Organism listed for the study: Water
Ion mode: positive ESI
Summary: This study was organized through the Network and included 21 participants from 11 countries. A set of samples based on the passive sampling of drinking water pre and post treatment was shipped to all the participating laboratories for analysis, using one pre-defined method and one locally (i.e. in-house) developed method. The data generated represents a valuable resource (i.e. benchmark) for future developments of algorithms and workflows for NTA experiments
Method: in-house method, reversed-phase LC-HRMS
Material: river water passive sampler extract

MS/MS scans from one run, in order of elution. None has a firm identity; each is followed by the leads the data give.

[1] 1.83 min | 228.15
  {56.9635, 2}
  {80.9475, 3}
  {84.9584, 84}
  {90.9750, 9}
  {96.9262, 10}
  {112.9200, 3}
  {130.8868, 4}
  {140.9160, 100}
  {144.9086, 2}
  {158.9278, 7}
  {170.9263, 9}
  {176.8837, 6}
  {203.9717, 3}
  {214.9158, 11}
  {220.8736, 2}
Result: Reads as inorganic or metal-containing ion.

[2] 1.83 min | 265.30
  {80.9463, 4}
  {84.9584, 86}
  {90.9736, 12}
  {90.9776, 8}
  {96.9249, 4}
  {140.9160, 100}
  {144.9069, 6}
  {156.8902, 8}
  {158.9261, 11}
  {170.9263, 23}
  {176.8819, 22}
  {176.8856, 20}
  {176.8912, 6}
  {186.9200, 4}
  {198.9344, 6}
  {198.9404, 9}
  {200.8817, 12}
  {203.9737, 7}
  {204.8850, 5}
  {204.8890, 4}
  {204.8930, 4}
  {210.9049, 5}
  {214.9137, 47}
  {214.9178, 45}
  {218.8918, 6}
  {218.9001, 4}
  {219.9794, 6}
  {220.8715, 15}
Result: Reads as inorganic or metal-containing ion.

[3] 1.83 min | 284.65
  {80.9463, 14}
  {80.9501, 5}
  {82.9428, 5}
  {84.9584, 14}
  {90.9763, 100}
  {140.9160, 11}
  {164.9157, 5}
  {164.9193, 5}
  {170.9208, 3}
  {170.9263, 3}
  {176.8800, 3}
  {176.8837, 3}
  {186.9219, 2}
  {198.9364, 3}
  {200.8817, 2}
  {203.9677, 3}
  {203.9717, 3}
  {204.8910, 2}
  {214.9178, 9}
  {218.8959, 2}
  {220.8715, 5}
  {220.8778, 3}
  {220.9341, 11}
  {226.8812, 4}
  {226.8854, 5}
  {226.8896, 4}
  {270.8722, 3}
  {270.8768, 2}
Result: Reads as inorganic or metal-containing ion.

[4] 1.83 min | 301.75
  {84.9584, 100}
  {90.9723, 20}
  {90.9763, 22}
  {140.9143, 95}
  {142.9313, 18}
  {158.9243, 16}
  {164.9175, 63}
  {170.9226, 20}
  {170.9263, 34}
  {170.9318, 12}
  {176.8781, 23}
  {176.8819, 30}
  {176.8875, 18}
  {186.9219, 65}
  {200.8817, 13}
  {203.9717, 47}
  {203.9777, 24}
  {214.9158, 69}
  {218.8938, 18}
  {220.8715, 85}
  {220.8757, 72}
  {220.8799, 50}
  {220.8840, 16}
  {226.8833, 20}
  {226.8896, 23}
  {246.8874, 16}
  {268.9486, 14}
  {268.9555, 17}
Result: Reads as inorganic or metal-containing ion.

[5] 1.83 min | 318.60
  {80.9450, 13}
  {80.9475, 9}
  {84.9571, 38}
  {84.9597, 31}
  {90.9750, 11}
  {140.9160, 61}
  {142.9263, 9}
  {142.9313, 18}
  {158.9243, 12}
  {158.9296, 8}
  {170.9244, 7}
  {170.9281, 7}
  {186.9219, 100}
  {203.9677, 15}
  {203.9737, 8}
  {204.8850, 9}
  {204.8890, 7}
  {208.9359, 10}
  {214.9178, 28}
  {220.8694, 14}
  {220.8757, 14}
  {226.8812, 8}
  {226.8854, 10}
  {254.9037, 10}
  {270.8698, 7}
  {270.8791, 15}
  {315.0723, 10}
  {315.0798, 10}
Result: Reads as inorganic or metal-containing ion.

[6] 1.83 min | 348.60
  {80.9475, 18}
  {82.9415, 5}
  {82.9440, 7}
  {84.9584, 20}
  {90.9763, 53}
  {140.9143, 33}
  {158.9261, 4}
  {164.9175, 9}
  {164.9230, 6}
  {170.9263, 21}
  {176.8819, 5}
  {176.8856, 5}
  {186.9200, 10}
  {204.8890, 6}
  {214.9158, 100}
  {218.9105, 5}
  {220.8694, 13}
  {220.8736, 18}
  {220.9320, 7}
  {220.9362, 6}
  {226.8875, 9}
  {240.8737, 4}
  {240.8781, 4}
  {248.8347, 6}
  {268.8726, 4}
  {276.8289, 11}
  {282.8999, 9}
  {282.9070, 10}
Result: Reads as inorganic or metal-containing ion.

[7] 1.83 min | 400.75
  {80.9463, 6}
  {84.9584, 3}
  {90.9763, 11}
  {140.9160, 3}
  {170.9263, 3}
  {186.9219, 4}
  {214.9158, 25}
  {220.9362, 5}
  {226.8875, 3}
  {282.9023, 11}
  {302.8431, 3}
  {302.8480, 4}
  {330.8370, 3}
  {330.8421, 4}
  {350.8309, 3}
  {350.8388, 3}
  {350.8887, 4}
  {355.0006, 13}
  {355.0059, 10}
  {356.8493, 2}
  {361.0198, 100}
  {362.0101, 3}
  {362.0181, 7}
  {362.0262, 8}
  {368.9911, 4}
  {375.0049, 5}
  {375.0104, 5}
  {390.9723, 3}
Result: Reads as inorganic or metal-containing ion.

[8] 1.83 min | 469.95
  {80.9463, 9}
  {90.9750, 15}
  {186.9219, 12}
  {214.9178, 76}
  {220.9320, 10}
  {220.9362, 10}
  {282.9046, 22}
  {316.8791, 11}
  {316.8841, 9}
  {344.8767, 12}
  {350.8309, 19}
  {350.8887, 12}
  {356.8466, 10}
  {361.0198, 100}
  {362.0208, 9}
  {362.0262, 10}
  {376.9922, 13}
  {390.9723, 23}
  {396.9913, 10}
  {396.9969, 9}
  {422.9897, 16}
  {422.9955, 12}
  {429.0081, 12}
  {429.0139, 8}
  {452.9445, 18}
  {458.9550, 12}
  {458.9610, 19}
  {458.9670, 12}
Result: Reads as inorganic or metal-containing ion.
